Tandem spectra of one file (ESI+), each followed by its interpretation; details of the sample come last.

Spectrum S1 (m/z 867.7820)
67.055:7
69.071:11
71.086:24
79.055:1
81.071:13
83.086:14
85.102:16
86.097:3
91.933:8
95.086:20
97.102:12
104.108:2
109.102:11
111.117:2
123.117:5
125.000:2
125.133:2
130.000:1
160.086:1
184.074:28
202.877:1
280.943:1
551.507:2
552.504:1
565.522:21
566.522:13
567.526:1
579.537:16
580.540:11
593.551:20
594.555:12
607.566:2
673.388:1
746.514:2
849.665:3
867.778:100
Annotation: Small ions: 125.133 C9H17+, 123.117 C9H15+, 111.117 C8H15+, 109.102 C8H13+, 104.108 C5H14NO+, 97.102 C7H13+, 95.086 C7H11+, 86.097 C5H12N+, 85.102 C6H13+, 83.086 C6H11+, 81.071 C6H9+, 79.055 C6H7+, 71.086 C5H11+, 69.071 C5H9+, 67.055 C5H7+. Formula: undetermined. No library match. Eluted at 1032 s.

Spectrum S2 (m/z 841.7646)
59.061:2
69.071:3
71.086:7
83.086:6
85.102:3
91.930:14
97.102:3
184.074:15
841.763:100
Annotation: Small ions: 97.102 C7H13+, 85.102 C6H13+, 83.086 C6H11+, 71.086 C5H11+, 69.071 C5H9+, 59.061 C2H7N2+. Formula: undetermined. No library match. Eluted at 1032 s.

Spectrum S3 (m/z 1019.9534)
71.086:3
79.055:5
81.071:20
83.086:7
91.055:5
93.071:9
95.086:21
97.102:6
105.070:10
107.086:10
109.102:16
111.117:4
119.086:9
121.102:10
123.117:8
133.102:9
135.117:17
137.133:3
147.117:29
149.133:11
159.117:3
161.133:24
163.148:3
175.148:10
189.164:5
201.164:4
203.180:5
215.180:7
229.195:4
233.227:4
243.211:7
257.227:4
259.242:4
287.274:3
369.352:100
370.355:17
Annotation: Small ions: 121.102 C9H13+, 119.086 C9H11+, 109.102 C8H13+, 107.086 C8H11+, 105.070 C8H9+, 97.102 C7H13+, 95.086 C7H11+, 93.071 C7H9+, 91.055 C7H7+, 83.086 C6H11+, 81.071 C6H9+. Formula: undetermined. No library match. Eluted at 1033 s.

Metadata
Sample origin: Homo sapiens
Mass spectrometer: Q-Exactive
Preparation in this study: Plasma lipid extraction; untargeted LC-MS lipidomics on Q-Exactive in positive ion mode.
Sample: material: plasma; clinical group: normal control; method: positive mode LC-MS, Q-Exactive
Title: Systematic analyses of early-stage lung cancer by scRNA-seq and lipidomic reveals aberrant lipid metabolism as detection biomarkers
